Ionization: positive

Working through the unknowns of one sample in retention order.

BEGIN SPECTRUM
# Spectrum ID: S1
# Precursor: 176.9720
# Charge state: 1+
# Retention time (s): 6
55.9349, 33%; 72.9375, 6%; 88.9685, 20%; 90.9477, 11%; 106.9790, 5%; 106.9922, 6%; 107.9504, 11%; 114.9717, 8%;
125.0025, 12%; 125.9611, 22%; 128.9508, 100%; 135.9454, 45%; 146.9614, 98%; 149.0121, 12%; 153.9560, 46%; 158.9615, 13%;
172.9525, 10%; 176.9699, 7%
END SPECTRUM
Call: Likely inorganic or metal-containing ion.

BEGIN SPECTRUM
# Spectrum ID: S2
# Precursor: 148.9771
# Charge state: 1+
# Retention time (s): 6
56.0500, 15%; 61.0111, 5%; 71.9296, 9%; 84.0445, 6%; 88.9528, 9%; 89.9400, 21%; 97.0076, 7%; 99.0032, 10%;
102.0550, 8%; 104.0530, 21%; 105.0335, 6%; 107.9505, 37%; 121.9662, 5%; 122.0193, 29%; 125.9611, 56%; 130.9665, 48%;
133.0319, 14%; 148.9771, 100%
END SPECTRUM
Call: Likely iron adduct ion: FeC2H7NO3+.

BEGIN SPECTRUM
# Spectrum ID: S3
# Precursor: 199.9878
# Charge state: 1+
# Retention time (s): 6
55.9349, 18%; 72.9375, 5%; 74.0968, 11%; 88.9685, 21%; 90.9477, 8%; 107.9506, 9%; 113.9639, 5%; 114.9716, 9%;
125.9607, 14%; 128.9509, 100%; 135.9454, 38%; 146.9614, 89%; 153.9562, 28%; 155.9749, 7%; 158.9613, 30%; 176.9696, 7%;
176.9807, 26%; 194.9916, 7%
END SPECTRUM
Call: Likely inorganic or metal-containing ion.

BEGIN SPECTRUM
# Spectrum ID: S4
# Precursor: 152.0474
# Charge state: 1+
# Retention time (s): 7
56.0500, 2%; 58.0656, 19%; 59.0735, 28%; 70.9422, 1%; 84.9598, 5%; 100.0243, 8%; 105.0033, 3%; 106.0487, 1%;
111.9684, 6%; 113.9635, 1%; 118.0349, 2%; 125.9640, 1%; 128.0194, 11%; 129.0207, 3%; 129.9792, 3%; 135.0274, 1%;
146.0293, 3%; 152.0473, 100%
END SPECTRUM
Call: Low-mass fragments fit 58.0656 C3H8N+, 56.0500 C3H6N+.

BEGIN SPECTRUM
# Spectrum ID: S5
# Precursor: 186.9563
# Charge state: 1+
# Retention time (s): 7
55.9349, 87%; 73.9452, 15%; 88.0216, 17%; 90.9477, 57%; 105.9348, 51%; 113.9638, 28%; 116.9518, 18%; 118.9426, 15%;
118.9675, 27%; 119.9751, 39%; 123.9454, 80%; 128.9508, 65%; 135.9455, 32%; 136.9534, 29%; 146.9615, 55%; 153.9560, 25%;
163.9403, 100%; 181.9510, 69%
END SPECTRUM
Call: Likely inorganic or metal-containing ion.

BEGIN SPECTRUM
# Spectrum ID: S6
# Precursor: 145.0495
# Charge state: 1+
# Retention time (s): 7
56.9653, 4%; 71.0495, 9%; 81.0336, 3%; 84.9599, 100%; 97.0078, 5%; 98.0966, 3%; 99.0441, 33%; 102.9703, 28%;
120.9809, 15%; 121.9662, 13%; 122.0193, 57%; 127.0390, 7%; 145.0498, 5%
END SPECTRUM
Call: Ion formula probably C6H9O4+. Some main peaks are unassigned, so the spectrum may be mixed.

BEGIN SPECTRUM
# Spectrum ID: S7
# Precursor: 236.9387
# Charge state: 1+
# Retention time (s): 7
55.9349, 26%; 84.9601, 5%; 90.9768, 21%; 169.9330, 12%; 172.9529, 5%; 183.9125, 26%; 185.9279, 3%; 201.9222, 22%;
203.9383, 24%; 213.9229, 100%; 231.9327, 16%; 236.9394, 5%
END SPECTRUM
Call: Likely inorganic or metal-containing ion.

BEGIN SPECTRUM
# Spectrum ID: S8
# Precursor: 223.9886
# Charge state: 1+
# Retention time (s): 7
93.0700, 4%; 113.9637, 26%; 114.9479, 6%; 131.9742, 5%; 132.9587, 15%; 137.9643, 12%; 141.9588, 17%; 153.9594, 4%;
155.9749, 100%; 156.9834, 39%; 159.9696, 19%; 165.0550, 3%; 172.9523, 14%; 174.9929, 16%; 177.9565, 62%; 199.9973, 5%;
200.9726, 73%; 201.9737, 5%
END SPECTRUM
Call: Likely inorganic or metal-containing ion.

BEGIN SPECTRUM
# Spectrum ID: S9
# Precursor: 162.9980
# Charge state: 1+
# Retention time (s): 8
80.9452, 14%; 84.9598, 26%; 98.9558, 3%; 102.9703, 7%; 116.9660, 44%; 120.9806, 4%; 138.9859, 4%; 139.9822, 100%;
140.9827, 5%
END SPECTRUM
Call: Likely inorganic or metal-containing ion. This scan alone may not settle the call.

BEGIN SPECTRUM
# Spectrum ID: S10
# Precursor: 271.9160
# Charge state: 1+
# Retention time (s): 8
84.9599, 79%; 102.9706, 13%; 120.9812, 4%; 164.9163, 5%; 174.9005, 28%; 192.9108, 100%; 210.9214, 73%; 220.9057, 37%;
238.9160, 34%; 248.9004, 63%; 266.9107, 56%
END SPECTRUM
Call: Likely inorganic or metal-containing ion.

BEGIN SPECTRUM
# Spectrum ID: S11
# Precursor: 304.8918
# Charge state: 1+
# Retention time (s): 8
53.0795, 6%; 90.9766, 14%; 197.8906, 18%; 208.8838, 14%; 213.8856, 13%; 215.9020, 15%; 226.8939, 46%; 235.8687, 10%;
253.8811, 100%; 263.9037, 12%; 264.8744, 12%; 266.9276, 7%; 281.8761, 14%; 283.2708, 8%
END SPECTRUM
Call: Likely inorganic or metal-containing ion.

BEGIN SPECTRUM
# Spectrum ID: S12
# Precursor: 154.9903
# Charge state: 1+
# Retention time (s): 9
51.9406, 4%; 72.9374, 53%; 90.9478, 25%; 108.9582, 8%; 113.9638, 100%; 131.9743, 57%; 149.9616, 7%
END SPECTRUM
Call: Likely inorganic or metal-containing ion.

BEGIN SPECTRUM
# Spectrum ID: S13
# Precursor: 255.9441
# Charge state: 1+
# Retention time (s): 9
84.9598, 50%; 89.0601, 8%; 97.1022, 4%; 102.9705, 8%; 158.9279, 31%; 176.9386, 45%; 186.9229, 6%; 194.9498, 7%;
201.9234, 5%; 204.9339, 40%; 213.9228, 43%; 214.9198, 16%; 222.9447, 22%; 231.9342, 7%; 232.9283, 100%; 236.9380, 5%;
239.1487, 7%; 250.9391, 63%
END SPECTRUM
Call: Likely inorganic or metal-containing ion.

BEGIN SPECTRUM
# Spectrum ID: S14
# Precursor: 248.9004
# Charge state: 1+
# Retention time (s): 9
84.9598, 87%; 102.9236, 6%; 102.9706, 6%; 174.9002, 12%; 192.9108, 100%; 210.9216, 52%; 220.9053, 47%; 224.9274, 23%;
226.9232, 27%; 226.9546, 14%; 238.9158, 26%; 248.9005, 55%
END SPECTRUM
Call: Likely inorganic or metal-containing ion.

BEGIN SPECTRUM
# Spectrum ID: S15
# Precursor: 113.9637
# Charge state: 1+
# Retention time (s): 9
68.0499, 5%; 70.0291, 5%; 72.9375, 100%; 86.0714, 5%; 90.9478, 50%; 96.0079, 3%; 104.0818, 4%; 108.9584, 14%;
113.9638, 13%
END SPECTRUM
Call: Likely iron adduct ion: FeC2H4NO+.

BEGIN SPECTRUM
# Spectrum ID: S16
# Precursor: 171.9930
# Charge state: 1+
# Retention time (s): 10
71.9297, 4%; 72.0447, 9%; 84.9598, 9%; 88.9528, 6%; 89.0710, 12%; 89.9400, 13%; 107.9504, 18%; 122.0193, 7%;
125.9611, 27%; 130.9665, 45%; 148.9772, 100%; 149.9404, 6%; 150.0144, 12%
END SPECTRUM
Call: Likely inorganic or metal-containing ion.

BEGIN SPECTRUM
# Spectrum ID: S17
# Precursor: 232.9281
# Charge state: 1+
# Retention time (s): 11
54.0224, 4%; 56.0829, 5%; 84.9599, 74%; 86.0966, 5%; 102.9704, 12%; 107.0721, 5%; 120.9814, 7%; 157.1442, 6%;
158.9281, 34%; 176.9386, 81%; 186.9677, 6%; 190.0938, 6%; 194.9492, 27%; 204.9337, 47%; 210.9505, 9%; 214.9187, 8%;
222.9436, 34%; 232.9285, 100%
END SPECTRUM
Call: Likely inorganic or metal-containing ion.

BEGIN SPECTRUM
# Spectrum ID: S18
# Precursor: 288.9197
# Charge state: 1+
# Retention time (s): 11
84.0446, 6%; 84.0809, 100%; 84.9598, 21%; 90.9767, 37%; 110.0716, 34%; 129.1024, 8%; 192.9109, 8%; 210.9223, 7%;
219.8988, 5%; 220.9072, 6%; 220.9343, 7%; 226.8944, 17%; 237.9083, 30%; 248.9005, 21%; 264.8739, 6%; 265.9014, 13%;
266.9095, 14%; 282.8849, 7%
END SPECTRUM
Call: Likely inorganic or metal-containing ion. This scan alone may not settle the call.

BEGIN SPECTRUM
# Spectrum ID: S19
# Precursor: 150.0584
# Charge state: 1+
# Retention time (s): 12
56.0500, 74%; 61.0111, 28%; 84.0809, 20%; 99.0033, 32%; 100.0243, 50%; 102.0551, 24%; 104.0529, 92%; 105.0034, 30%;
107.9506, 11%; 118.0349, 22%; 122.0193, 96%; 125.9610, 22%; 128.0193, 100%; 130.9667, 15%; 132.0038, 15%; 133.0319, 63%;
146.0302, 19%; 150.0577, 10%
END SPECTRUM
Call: Tentatively Methionine, CSCCC(N)C(=O)O (C5H11NO2S, [M+H]+).

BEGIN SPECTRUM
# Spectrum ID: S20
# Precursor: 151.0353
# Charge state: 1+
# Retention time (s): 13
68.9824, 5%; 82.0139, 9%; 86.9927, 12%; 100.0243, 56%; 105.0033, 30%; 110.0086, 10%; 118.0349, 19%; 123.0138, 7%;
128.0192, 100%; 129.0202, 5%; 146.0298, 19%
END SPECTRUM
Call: Likely magnesium adduct ion: MgC5H7N2O2+.

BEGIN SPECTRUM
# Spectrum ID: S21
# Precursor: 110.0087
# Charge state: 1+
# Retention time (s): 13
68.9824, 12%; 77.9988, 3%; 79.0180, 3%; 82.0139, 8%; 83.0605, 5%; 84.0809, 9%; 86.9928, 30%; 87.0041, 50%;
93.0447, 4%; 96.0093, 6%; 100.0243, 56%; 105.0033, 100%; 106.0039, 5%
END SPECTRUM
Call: Likely magnesium adduct ion: MgC3H4NO2+.

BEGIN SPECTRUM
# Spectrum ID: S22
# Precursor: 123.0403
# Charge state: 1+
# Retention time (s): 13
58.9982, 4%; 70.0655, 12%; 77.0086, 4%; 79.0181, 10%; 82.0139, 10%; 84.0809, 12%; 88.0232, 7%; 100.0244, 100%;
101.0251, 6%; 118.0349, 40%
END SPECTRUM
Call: Likely magnesium adduct ion: MgC4H7N2O+.

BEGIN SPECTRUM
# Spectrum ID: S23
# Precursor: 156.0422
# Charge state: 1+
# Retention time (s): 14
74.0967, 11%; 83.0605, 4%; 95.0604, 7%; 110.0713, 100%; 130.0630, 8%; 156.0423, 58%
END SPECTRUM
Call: Likely inorganic or metal-containing ion. This scan alone may not settle the call.

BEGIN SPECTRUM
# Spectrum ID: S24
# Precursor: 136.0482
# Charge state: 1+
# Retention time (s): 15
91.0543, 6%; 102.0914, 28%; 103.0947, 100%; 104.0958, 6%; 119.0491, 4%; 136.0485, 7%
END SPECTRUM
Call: Ion formula probably C4H7N3NaO+. Another ion of the same compound would help confirm this.

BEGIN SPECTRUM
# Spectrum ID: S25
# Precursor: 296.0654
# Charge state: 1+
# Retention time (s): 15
86.0966, 16% = C5H12N+; 104.1070, 100% = C5H14NO+ choline; 236.9927, 26% = C5H11KO6P+ from *CCOP(=O)([O-])OCC(O)CO; 296.0657, 26% = C8H20KNO6P+ (precursor)
END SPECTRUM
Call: [M+K]+ of C8H20NO6P, probably Glycero-3-phosphocholine, C[N+](C)(C)CCOP(=O)([O-])OCC(O)CO. Class: Glycerophospholipids.
Chance of each structure for C8H20NO6P [M+K]+: Glycero-3-phosphocholine, C[N+](C)(C)CCOP(=O)([O-])OCC(O)CO (87%); none of these (13%)
